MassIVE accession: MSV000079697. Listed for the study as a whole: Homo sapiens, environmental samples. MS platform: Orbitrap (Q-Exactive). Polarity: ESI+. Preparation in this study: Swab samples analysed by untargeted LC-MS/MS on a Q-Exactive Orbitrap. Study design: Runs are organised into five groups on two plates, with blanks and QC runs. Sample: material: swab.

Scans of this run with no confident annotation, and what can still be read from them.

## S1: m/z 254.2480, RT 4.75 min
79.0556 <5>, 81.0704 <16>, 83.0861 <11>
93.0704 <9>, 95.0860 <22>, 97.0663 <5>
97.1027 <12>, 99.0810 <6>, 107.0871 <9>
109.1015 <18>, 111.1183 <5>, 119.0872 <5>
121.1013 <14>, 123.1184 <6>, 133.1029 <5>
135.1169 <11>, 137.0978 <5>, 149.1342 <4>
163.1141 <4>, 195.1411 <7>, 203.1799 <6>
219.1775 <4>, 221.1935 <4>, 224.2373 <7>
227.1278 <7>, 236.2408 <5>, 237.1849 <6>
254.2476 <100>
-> The ion is C16H32NO+. Another ion of the same compound would help confirm this.

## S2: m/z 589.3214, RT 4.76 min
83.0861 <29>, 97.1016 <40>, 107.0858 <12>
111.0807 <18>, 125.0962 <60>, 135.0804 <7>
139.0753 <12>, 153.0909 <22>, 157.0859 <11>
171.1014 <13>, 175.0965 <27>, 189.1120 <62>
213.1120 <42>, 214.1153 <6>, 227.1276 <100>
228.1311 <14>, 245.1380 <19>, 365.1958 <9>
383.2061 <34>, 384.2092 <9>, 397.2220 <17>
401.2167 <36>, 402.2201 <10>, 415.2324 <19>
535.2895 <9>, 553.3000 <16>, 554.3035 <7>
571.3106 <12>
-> Ion formula probably C29H49O12+.
Annotated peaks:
  m/z 571.3106 C29H47O11+ loss of H2O
  m/z 553.3000 C29H45O10+ loss of 2 H2O
  m/z 535.2895 C29H43O9+ loss of 3 H2O
  m/z 415.2324 C21H35O8+
  m/z 401.2167 C20H33O8+
  m/z 397.2220 C21H33O7+
  m/z 383.2061 C20H31O7+
  m/z 365.1958 C20H29O6+
  m/z 245.1380 C12H21O5+
  m/z 227.1276 C12H19O4+
  m/z 213.1120 C11H17O4+
  m/z 189.1120 C9H17O4+
  m/z 175.0965 C8H15O4+
  m/z 171.1014 C9H15O3+
  m/z 157.0859 C8H13O3+
  m/z 153.0909 C9H13O2+
  m/z 139.0753 C8H11O2+
  m/z 135.0804 C9H11O+
  m/z 125.0962 C8H13O+
  m/z 111.0807 C7H11O+
  m/z 107.0858 C8H11+
  m/z 97.1016 C7H13+
  m/z 83.0861 C6H11+

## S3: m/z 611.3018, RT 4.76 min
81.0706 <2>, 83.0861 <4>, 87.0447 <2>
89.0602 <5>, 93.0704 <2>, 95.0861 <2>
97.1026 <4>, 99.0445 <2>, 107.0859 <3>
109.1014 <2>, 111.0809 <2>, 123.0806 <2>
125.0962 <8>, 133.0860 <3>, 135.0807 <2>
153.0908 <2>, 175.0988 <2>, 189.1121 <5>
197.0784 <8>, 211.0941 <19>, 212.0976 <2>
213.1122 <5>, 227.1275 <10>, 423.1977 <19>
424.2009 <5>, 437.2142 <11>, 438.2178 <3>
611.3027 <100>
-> Ion formula probably C29H48NaO12+. Confidence 0.88.
Annotated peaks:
  m/z 611.3027 C29H48NaO12+ (precursor)
  m/z 437.2142 C21H34NaO8+
  m/z 227.1275 C12H19O4+
  m/z 213.1122 C11H17O4+
  m/z 211.0941 C9H16NaO4+
  m/z 197.0784 C8H14NaO4+
  m/z 189.1121 C9H17O4+
  m/z 153.0908 C9H13O2+
  m/z 135.0807 C9H11O+
  m/z 125.0962 C8H13O+
  m/z 123.0806 C8H11O+
  m/z 111.0809 C7H11O+
  m/z 109.1014 C8H13+
  m/z 107.0859 C8H11+
  m/z 99.0445 C5H7O2+
  m/z 95.0861 C7H11+
  m/z 93.0704 C7H9+
  m/z 89.0602 C4H9O2+
  m/z 87.0447 C4H7O2+
  m/z 83.0861 C6H11+
  m/z 81.0706 C6H9+

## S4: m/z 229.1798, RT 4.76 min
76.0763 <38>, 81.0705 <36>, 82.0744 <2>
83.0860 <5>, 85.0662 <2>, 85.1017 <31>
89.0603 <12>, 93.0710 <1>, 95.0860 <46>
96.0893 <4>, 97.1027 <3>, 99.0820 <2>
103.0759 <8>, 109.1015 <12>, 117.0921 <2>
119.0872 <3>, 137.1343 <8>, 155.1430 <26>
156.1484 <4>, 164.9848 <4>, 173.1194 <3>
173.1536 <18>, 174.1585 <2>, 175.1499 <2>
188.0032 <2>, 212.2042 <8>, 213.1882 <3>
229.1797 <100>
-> Likely the lipid MG 10:0 (C13H26O4, [M+H-H2O]+). Confidence 0.72.
Annotated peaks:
  m/z 229.1797 C13H25O3+ (precursor)
  m/z 173.1536 C10H21O2+ loss of C3H4O
  m/z 155.1430 C10H19O+ loss of C3H6O2
  m/z 117.0921 C6H13O2+
  m/z 109.1015 C8H13+
  m/z 103.0759 C5H11O2+
  m/z 95.0860 C7H11+
  m/z 85.1017 C6H13+
  m/z 83.0860 C6H11+
  m/z 81.0705 C6H9+

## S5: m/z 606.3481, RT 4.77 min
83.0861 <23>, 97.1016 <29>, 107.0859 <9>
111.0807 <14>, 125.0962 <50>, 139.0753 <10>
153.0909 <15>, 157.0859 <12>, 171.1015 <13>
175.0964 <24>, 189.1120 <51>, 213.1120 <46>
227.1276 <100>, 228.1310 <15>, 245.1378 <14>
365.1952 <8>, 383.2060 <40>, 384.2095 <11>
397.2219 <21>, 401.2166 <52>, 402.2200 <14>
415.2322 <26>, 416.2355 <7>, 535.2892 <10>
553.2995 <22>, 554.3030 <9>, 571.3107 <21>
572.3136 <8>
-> Ion formula probably C29H52NO12+.
Annotated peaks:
  m/z 571.3107 C29H47O11+ loss of H2O + NH3
  m/z 553.2995 C29H45O10+ loss of 2 H2O + NH3
  m/z 535.2892 C29H43O9+ loss of H9NO3
  m/z 415.2322 C21H35O8+
  m/z 401.2166 C20H33O8+
  m/z 397.2219 C21H33O7+
  m/z 383.2060 C20H31O7+
  m/z 245.1378 C12H21O5+
  m/z 227.1276 C12H19O4+
  m/z 213.1120 C11H17O4+
  m/z 189.1120 C9H17O4+
  m/z 175.0964 C8H15O4+
  m/z 171.1015 C9H15O3+
  m/z 157.0859 C8H13O3+
  m/z 153.0909 C9H13O2+
  m/z 139.0753 C8H11O2+
  m/z 125.0962 C8H13O+
  m/z 111.0807 C7H11O+
  m/z 107.0859 C8H11+
  m/z 97.1016 C7H13+
  m/z 83.0861 C6H11+

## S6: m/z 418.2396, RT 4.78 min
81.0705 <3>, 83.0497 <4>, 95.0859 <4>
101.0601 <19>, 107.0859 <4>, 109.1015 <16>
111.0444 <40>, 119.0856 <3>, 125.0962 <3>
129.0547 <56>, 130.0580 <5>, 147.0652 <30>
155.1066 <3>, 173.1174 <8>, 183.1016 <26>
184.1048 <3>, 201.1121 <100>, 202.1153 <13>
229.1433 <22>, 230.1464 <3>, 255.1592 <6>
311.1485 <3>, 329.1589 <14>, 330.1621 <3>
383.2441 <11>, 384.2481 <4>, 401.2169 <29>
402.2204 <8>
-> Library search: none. Ranked ion formulas (unconfirmed): C18H37NNaO8+ (score 0.17, explains 83%). Low-mass fragments fit 173.1174 C9H17O3+, 129.0547 C6H9O3+, 111.0444 C6H7O2+, 109.1015 C8H13+, 101.0601 C5H9O2+.

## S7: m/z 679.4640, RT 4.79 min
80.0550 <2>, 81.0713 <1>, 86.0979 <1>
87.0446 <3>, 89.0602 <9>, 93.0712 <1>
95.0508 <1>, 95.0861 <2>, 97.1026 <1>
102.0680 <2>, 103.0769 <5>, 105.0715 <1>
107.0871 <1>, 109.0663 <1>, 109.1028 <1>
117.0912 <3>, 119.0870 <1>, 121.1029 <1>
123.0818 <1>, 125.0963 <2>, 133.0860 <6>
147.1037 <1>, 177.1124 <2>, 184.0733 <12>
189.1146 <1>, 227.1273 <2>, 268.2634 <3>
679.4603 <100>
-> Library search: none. No confident formula. Low-mass fragments fit 125.0963 C8H13O+, 117.0912 C6H13O2+, 95.0861 C7H11+, 89.0602 C4H9O2+, 87.0446 C4H7O2+. Possible markers: 89.0602 (polyethylene glycol unit).

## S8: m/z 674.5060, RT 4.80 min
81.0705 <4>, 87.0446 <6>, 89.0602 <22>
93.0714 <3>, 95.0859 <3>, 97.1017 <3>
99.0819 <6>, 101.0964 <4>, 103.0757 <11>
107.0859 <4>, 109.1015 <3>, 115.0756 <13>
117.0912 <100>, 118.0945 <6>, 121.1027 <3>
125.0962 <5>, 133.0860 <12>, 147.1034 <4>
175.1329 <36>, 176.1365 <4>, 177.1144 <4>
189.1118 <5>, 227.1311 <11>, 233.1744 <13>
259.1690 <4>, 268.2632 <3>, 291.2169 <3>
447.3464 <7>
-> Tentatively PPG (11), CC(O)COC(C)COC(C)COC(C)COC(C)COC(C)COC(C)COC(C)COC(C)COC(C)COC(C)CO (C33H68O12, [M+NH4]+). Confidence 0.51.
Possible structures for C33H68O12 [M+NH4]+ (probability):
  PPG (11), CC(O)COC(C)COC(C)COC(C)COC(C)COC(C)COC(C)COC(C)COC(C)COC(C)COC(C)CO 0.51
  something else 0.49
Annotated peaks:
  m/z 233.1744 C12H25O4+
  m/z 227.1311 C15H17NO+•
  m/z 189.1118 C9H17O4+
  m/z 175.1329 C9H19O3+
  m/z 125.0962 C8H13O+
  m/z 117.0912 C6H13O2+
  m/z 115.0756 C6H11O2+
  m/z 107.0859 C8H11+
  m/z 103.0757 C5H11O2+
  m/z 101.0964 C6H13O+
  m/z 89.0602 C4H9O2+
  m/z 87.0446 C4H7O2+

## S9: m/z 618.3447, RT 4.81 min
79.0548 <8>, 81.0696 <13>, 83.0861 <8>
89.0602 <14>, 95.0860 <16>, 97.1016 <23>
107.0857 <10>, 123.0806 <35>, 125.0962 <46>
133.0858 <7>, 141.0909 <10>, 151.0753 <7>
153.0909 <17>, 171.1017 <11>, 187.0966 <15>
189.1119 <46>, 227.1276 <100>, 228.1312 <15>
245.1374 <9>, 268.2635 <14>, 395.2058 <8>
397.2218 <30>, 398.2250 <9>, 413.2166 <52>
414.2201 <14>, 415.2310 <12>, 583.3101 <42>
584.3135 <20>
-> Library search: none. No confident formula. Losses from the precursor: H2O + NH3 to 583.3101. Low-mass fragments fit 125.0962 C8H13O+, 123.0806 C8H11O+, 107.0857 C8H11+, 97.1016 C7H13+, 95.0860 C7H11+, 89.0602 C4H9O2+, 83.0861 C6H11+, 81.0696 C6H9+, 79.0548 C6H7+.

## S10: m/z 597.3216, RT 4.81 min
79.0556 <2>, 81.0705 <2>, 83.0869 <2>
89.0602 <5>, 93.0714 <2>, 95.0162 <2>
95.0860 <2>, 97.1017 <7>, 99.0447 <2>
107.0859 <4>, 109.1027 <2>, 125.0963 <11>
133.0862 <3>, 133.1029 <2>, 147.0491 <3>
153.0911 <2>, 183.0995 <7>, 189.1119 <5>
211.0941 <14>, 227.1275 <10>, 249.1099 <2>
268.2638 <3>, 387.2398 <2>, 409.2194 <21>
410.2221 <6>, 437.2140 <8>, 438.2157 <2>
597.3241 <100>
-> Ion formula probably C29H50NaO11+.
Annotated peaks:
  m/z 597.3241 C29H50NaO11+ (precursor)
  m/z 437.2140 C21H34NaO8+
  m/z 409.2194 C20H34NaO7+
  m/z 387.2398 C20H35O7+
  m/z 249.1099 C12H18NaO4+
  m/z 227.1275 C12H19O4+
  m/z 211.0941 C9H16NaO4+
  m/z 189.1119 C9H17O4+
  m/z 183.0995 C8H16NaO3+
  m/z 153.0911 C9H13O2+
  m/z 125.0963 C8H13O+
  m/z 107.0859 C8H11+
  m/z 99.0447 C5H7O2+
  m/z 97.1017 C7H13+
  m/z 95.0860 C7H11+
  m/z 89.0602 C4H9O2+
  m/z 81.0705 C6H9+

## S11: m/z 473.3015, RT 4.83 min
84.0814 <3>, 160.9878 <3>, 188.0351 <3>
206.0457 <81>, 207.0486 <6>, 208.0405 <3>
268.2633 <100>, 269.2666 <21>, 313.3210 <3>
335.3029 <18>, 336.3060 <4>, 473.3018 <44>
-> Likely formula C22H46N2O5S ([M+Na]+, ion C22H46N2NaO5S+). Confidence 0.73.
Possible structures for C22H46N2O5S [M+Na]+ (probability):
  CCCCCCCCCCCCCC(=O)NCCC[N+](C)(C)CC(O)CS(=O)(=O)[O-] 0.38
  something else 0.62
Annotated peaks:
  m/z 473.3018 C22H46N2NaO5S+ (precursor)
  m/z 335.3029 C19H40N2NaO+
  m/z 268.2633 C17H34NO+

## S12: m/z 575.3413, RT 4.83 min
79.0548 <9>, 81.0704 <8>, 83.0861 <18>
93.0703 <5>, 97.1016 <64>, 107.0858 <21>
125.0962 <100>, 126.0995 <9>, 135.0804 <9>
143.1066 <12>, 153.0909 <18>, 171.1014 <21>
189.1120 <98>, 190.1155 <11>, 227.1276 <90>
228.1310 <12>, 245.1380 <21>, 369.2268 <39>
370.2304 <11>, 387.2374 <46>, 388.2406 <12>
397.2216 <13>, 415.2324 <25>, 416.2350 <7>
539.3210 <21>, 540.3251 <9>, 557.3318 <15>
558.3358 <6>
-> Ion formula probably C29H51O11+.
Annotated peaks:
  m/z 557.3318 C29H49O10+ loss of H2O
  m/z 539.3210 C29H47O9+ loss of 2 H2O
  m/z 415.2324 C21H35O8+
  m/z 397.2216 C21H33O7+
  m/z 387.2374 C20H35O7+
  m/z 369.2268 C20H33O6+
  m/z 245.1380 C12H21O5+
  m/z 227.1276 C12H19O4+
  m/z 189.1120 C9H17O4+
  m/z 171.1014 C9H15O3+
  m/z 153.0909 C9H13O2+
  m/z 143.1066 C8H15O2+
  m/z 135.0804 C9H11O+
  m/z 125.0962 C8H13O+
  m/z 107.0858 C8H11+
  m/z 97.1016 C7H13+
  m/z 93.0703 C7H9+
  m/z 83.0861 C6H11+
  m/z 81.0704 C6H9+
  m/z 79.0548 C6H7+

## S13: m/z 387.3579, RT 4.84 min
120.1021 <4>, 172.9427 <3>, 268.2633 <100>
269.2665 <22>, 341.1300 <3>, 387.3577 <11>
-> [M]+ of C22H47N2O3; probably CCCCCCCCCCCCCC(=O)NCCC[N+](C)(C)CC(O)CO or a near isomer. Confidence 0.79.
Possible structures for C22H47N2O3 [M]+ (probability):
  CCCCCCCCCCCCCC(=O)NCCC[N+](C)(C)CC(O)CO 0.79
  something else 0.21
Annotated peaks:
  m/z 387.3577 C22H47N2O3+ (precursor)
  m/z 268.2633 C17H34NO+

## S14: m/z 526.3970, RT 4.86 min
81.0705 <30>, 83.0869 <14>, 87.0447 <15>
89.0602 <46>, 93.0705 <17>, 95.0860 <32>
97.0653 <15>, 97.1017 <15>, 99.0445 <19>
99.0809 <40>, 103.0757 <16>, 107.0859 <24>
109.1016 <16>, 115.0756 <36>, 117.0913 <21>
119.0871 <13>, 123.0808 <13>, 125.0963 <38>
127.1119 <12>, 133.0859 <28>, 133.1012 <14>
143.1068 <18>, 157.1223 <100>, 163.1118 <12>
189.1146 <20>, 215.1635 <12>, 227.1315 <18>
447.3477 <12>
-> Ion formula probably C26H56NO9+. Another ion of the same compound would help confirm this. Confidence 0.72.
Annotated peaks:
  m/z 227.1315 C15H17NO+•
  m/z 189.1146 C12H15NO+•
  m/z 163.1118 C11H15O+
  m/z 157.1223 C9H17O2+
  m/z 143.1068 C8H15O2+
  m/z 127.1119 C8H15O+
  m/z 125.0963 C8H13O+
  m/z 123.0808 C8H11O+
  m/z 117.0913 C6H13O2+
  m/z 115.0756 C6H11O2+
  m/z 109.1016 C8H13+
  m/z 107.0859 C8H11+
  m/z 103.0757 C5H11O2+
  m/z 99.0809 C6H11O+
  m/z 99.0445 C5H7O2+
  m/z 97.1017 C7H13+
  m/z 97.0653 C6H9O+
  m/z 95.0860 C7H11+
  m/z 93.0705 C7H9+
  m/z 89.0602 C4H9O2+
  m/z 87.0447 C4H7O2+
  m/z 81.0705 C6H9+

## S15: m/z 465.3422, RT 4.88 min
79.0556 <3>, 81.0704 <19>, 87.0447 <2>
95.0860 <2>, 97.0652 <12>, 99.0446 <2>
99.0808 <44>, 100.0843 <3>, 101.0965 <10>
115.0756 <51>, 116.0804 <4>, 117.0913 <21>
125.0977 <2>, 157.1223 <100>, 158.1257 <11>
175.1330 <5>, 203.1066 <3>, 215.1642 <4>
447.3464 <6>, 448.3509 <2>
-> Likely formula C24H48O8 ([M+H]+, ion C24H49O8+). Confidence 0.90.
Possible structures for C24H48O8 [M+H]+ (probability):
  C=CCOCC(C)OCC(C)OCC(C)OCC(C)OCC(C)OCC(C)OCC(C)O (in silico) 0.16
  CCC(C)(C)C(=O)OCC(C)OCC(C)OCC(C)OCC(C)OCC(C)OCC(C)O 0.03
  something else 0.81
Annotated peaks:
  m/z 175.1330 C9H19O3+
  m/z 157.1223 C9H17O2+
  m/z 117.0913 C6H13O2+
  m/z 115.0756 C6H11O2+
  m/z 101.0965 C6H13O+
  m/z 99.0808 C6H11O+
  m/z 97.0652 C6H9O+
  m/z 81.0704 C6H9+

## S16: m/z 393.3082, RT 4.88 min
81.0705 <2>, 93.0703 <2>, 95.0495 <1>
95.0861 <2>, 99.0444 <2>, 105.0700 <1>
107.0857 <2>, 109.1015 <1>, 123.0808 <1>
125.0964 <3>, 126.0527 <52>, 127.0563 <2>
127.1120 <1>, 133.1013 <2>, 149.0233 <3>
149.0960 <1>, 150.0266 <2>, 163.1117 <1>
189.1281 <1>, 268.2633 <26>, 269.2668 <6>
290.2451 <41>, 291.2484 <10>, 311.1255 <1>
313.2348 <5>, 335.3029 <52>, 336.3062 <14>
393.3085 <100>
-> [M+Na]+ of C21H42N2O3; probably Myristamidopropyl betaine, CCCCCCCCCCCCCC(=O)NCCC[N+](C)(C)CC(=O)[O-] or a near isomer. Class: Carboxylic acids and derivatives. Confidence 0.71.
Possible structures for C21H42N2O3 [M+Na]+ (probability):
  Myristamidopropyl betaine, CCCCCCCCCCCCCC(=O)NCCC[N+](C)(C)CC(=O)[O-] 0.71
  something else 0.29
Annotated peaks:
  m/z 393.3085 C21H42N2NaO3+ (precursor)
  m/z 335.3029 C19H40N2NaO+ loss of C2H2O2
  m/z 290.2451 C17H33NNaO+
  m/z 268.2633 C17H34NO+
  m/z 126.0527 C4H9NNaO2+
  m/z 125.0964 C8H13O+
  m/z 95.0861 C7H11+

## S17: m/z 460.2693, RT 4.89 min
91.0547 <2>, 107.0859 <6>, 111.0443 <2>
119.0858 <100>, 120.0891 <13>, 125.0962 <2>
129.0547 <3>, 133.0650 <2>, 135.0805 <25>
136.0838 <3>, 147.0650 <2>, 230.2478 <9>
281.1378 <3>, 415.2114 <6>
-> Ion formula probably C25H35N5NaO2+. A better scan would help confirm this. Confidence 0.78.
Annotated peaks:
  m/z 415.2114 C23H28N4NaO2+ loss of C2H7N
  m/z 135.0805 C9H11O+
  m/z 119.0858 C9H11+
  m/z 107.0859 C8H11+

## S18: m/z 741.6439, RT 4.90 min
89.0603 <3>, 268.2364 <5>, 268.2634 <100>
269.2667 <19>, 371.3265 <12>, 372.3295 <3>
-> Ion formula probably C42H85N4O6+. Confidence 0.81.
Possible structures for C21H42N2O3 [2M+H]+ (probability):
  Myristamidopropyl betaine, CCCCCCCCCCCCCC(=O)NCCC[N+](C)(C)CC(=O)[O-] 0.30
  something else 0.70
Annotated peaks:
  m/z 371.3265 C21H43N2O3+
  m/z 268.2634 C17H34NO+

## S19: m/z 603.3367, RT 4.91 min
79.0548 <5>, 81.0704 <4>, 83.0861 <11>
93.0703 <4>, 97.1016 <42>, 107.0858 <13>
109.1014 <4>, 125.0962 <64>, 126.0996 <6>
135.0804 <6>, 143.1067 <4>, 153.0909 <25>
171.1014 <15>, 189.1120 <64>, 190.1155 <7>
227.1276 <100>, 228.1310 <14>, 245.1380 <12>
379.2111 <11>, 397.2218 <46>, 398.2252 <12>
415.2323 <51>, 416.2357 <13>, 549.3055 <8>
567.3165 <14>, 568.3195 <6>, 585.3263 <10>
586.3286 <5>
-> Ion formula probably C30H51O12+.
Annotated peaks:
  m/z 585.3263 C30H49O11+ loss of H2O
  m/z 567.3165 C30H47O10+ loss of 2 H2O
  m/z 549.3055 C30H45O9+ loss of 3 H2O
  m/z 415.2323 C21H35O8+
  m/z 397.2218 C21H33O7+
  m/z 379.2111 C21H31O6+
  m/z 245.1380 C12H21O5+
  m/z 227.1276 C12H19O4+
  m/z 189.1120 C9H17O4+
  m/z 171.1014 C9H15O3+
  m/z 153.0909 C9H13O2+
  m/z 143.1067 C8H15O2+
  m/z 135.0804 C9H11O+
  m/z 125.0962 C8H13O+
  m/z 107.0858 C8H11+
  m/z 97.1016 C7H13+
  m/z 83.0861 C6H11+
  m/z 81.0704 C6H9+
  m/z 79.0548 C6H7+
